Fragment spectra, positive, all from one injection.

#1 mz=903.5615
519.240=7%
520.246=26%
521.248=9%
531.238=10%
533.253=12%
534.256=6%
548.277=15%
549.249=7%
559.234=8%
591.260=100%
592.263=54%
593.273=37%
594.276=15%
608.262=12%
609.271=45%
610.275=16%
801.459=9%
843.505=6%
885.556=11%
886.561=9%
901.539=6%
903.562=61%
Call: Ion C55H75N4O7+, likely [M+H]+ of C55H74N4O7; structure open. Likely class: Tetrapyrroles and derivatives. Elutes at 596 s.
Peak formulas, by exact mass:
903.562 = precursor
885.556 = C55H73N4O6+ (H2O lost)
843.505 = C52H67N4O6+ (C3H8O lost)
801.459 = C49H61N4O6+
609.271 = C35H37N4O6+
608.262 = C37H38NO7+
593.273 = C35H37N4O5+
591.260 = C35H35N4O5+
559.234 = C34H31N4O4+
549.249 = C33H33N4O4+

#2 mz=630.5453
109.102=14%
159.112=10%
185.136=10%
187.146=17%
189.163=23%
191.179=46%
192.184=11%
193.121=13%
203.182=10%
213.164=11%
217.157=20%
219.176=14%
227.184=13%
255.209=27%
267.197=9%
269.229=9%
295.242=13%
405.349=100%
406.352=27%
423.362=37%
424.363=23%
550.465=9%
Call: Ion formula probably C40H72NO4+. A better scan would help confirm this. Some main peaks are unassigned, so the spectrum may be mixed. Elutes at 608 s.

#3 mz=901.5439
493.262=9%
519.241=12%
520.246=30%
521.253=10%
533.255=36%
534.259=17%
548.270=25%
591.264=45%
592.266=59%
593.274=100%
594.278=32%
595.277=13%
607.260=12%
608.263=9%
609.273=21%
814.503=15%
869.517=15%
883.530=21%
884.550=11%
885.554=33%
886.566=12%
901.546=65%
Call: Ion formula probably C55H73N4O7+. A better scan would help confirm this. Elutes at 582 s.
Peak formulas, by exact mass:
901.546 = precursor
869.517 = C54H69N4O6+ (CH4O lost)
814.503 = C53H68NO6+ (C2H5N3O lost)
609.273 = C35H37N4O6+
608.263 = C37H38NO7+
593.274 = C35H37N4O5+
592.266 = C35H36N4O5+•
591.264 = C37H37NO6+•
548.270 = C40H36O2+•
519.241 = C32H31N4O3+

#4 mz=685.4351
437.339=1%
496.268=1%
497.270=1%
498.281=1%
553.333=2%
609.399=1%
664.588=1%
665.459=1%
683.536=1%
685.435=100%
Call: Ion formula probably C42H63NaO4P+. Another ion of the same compound would help confirm this. Elutes at 616 s.

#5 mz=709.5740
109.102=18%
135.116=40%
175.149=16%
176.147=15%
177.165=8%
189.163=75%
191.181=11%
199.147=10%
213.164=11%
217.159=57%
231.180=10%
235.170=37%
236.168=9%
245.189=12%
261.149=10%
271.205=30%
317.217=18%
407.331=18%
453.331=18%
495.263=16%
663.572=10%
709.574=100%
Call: Ion C46H77O5+, likely [M+H]+ of C46H76O5; structure open. Elutes at 627 s.
Peak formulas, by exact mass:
709.574 = precursor
663.572 = C45H75O3+ (CH2O2 lost)
407.331 = C29H43O+
271.205 = C19H27O+
261.149 = C16H21O3+
245.189 = C17H25O+
235.170 = C15H23O2+
217.159 = C15H21O+
213.164 = C16H21+
199.147 = C15H19+
189.163 = C14H21+
135.116 = C10H15+
Possible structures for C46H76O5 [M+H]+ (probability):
CCCCCCCCCCCCCCCC(=O)OC1CCC2(C)C(CCC3(C)C2C(=O)C=C2C4CC(C)(C(=O)O)CCC4(C)CCC23C)C1(C)C: 33%
CCCCCCCCCCCCCCCC(=O)OC1CCC2(C)C(CCC3(C)C2C(=O)C=C2C4CC(C)(C)CCC4(C(=O)O)CCC23C)C1(C)C (in silico): 3%
something else: 64%

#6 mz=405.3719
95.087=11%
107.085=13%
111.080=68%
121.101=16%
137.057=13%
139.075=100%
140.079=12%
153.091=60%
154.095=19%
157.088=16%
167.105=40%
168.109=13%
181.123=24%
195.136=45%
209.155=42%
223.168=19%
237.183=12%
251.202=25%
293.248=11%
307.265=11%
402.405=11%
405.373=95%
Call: Ion formula probably C27H49O2+. A better scan would help confirm this. Elutes at 560 s.
Peak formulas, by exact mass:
293.248 = C19H33O2+
251.202 = C16H27O2+
223.168 = C14H23O2+
181.123 = C11H17O2+
153.091 = C9H13O2+
139.075 = C8H11O2+
111.080 = C7H11O+
107.085 = C8H11+

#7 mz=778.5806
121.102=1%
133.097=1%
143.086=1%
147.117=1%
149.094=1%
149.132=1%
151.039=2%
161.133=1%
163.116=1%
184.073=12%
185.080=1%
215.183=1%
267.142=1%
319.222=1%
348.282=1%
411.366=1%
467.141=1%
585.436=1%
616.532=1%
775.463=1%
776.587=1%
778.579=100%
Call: Small ions: 149.132 C11H17+, 147.117 C11H15+, 143.086 C11H11+. Formula: undetermined. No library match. Elutes at 557 s.

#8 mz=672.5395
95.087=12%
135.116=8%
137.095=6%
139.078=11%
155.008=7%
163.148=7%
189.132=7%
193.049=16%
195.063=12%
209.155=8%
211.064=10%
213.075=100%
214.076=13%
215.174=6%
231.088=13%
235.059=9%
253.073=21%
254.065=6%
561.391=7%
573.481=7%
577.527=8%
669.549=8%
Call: Small ions: 163.148 C12H19+, 135.116 C10H15+. Formula: undetermined. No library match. Elutes at 559 s.

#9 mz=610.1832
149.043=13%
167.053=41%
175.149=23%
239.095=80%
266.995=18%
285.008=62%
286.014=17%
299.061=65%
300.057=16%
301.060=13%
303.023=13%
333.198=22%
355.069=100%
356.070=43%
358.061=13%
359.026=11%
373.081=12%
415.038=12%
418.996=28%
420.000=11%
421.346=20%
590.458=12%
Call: Reads as siloxane background ion. A better scan would help confirm this. Elutes at 605 s.

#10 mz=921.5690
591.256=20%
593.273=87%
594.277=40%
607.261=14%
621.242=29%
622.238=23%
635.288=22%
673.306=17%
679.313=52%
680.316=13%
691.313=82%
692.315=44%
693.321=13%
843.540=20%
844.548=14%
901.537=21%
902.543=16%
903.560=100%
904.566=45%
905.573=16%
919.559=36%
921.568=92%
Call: Ion formula probably C55H77N4O8+. Elutes at 609 s.
Peak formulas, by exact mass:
921.568 = precursor
903.560 = C55H75N4O7+ (H2O lost)
843.540 = C53H71N4O5+ (C2H6O3 lost)
691.313 = C42H45NO8+•
679.313 = C39H43N4O7+
635.288 = C37H39N4O6+
591.256 = C32H37N3O8+•

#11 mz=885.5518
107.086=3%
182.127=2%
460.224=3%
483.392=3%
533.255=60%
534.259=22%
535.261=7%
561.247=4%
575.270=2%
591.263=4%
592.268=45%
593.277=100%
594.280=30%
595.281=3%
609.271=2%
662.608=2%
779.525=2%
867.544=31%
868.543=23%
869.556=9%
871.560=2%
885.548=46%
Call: Ion formula probably C55H73N4O6+. A better scan would help confirm this. Elutes at 592 s.
Peak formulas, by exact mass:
885.548 = precursor
867.544 = C55H71N4O5+ (H2O lost)
593.277 = C35H37N4O5+
592.268 = C37H38NO6+
533.255 = C33H33N4O3+

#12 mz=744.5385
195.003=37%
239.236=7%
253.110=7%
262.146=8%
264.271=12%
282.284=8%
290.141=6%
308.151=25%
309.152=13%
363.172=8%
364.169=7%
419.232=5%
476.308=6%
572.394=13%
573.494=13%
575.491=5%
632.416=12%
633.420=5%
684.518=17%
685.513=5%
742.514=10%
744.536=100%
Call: Precursor loses C2H4O2 to 684.518. Formula: undetermined. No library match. Elutes at 563 s.

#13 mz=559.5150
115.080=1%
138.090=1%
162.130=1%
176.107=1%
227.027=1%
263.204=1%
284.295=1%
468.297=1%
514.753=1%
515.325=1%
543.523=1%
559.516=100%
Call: Composition C34H68N2NaO2+; not identified further. Another ion of the same compound would help confirm this. Elutes at 624 s.

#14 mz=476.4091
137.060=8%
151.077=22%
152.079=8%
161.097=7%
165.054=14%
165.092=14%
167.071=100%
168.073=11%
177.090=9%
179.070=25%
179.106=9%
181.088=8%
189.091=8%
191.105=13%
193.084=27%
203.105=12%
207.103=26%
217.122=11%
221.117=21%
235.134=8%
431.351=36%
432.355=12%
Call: Ion formula probably C30H54NO3+. A better scan would help confirm this. Elutes at 554 s.
Peak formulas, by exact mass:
431.351 = C28H47O3+ (C2H7N lost)
221.117 = C13H17O3+
217.122 = C14H17O2+
189.091 = C12H13O2+
179.106 = C11H15O2+
179.070 = C10H11O3+
177.090 = C11H13O2+
167.071 = C9H11O3+
165.092 = C10H13O2+
165.054 = C9H9O3+
161.097 = C11H13O+
137.060 = C8H9O2+

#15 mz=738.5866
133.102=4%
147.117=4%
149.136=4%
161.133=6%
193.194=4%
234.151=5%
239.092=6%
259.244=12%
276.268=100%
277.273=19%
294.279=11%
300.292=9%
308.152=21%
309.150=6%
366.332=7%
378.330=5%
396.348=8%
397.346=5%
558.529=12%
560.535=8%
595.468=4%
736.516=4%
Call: Likely the lipid HexCer 37:3;O2 (C43H79NO8, [M+H]+). A better scan would help confirm this. Elutes at 558 s.
Peak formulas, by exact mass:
397.346 = C28H45O+
396.348 = C24H46NO3+
309.150 = C20H21O3+
294.279 = C19H36NO+
276.268 = C19H34N+
239.092 = C12H15O5+
161.133 = C12H17+
147.117 = C11H15+

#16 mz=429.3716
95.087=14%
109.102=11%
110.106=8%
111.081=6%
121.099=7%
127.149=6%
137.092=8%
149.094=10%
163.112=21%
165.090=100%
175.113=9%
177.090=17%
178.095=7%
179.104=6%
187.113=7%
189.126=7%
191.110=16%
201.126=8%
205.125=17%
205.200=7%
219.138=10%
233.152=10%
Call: Composition C29H49O2+; not identified further. A better scan would help confirm this. Elutes at 593 s.
Peak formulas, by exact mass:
219.138 = C14H19O2+
201.126 = C14H17O+
177.090 = C11H13O2+
165.090 = C10H13O2+
163.112 = C11H15O+

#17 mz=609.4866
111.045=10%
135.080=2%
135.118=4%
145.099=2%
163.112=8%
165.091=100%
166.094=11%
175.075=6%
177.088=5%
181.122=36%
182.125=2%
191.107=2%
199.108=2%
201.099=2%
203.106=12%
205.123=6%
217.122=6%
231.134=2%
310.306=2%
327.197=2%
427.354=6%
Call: Ion formula probably C40H65O4+. Elutes at 574 s.
Peak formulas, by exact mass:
427.354 = C29H47O2+
217.122 = C14H17O2+
205.123 = C13H17O2+
203.106 = C13H15O2+
181.122 = C11H17O2+
175.075 = C11H11O2+
165.091 = C10H13O2+
163.112 = C11H15O+

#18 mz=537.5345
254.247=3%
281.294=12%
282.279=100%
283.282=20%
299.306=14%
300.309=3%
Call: [M+H]+ of C34H68N2O2; a weak lead is N-[2-(hexadecanoylamino)ethyl]hexadecanamide, CCCCCCCCCCCCCCCC(=O)NCCNC(=O)CCCCCCCCCCCCCCC or something close to it. Likely class: Fatty Acyls. Elutes at 624 s.
Peak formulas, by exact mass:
299.306 = C18H39N2O+
282.279 = C18H36NO+
281.294 = C18H37N2+
Possible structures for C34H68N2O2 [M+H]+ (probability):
N-[2-(hexadecanoylamino)ethyl]hexadecanamide, CCCCCCCCCCCCCCCC(=O)NCCNC(=O)CCCCCCCCCCCCCCC: 68%
something else: 32%

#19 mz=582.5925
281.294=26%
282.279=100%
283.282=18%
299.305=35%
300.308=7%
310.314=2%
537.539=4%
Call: Likely N-[2-(hexadecanoylamino)ethyl]octadecanamide, CCCCCCCCCCCCCCCCCC(=O)NCCNC(=O)CCCCCCCCCCCCCCC or a close isomer (C36H72N2O2, [M+NH4]+). Elutes at 624 s.
Peak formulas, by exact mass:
299.305 = C18H39N2O+
282.279 = C18H36NO+
281.294 = C18H37N2+
Possible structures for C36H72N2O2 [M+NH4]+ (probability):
N-[2-(hexadecanoylamino)ethyl]octadecanamide, CCCCCCCCCCCCCCCCCC(=O)NCCNC(=O)CCCCCCCCCCCCCCC: 71%
something else: 29%

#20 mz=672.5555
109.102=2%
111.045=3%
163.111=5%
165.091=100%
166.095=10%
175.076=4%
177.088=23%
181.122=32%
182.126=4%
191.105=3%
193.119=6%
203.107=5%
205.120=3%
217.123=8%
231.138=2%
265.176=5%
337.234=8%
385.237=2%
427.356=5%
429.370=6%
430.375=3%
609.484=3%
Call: Ion formula probably C42H74NO5+. A better scan would help confirm this. Elutes at 575 s.
Peak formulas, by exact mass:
429.370 = C29H49O2+
427.356 = C29H47O2+
217.123 = C14H17O2+
203.107 = C13H15O2+
181.122 = C11H17O2+
165.091 = C10H13O2+
163.111 = C11H15O+

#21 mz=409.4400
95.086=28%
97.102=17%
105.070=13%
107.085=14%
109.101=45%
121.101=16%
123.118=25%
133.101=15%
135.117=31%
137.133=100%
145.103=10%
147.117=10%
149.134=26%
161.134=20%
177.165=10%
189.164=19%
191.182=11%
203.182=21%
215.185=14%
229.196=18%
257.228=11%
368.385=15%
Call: Tentative formulas, best first: C28H57O+, score 0.63. Top candidate: [M+H]+ of C28H56O. Assuming C28H57O+: fragment formulas: 137.133 C10H17+, 109.101 C8H13+, 95.086 C7H11+. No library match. Elutes at 566 s.

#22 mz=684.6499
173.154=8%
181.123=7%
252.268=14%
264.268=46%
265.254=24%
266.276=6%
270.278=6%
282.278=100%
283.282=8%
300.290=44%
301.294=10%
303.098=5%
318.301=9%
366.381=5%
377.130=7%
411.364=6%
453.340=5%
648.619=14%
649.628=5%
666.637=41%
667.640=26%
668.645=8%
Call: A weak lead: Cer 42:0;O4, C42H85NO5, [M+H]+. Elutes at 560 s.
Peak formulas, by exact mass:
666.637 = C42H84NO4+ (H2O lost)
318.301 = C18H40NO3+
300.290 = C18H38NO2+
282.278 = C18H36NO+
270.278 = C17H36NO+
264.268 = C18H34N+
252.268 = C17H34N+
181.123 = C11H17O2+
173.154 = C10H21O2+

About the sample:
Species: Atta texana
Instrument: maXis
Study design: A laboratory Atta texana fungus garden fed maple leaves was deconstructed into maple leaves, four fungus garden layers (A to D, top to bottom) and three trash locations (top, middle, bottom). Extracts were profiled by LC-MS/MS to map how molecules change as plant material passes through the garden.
Extract: dichloromethane-methanol (2:1)
Material: fungus garden
Method: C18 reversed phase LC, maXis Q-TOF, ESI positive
Setting: fungus garden layer A
Study: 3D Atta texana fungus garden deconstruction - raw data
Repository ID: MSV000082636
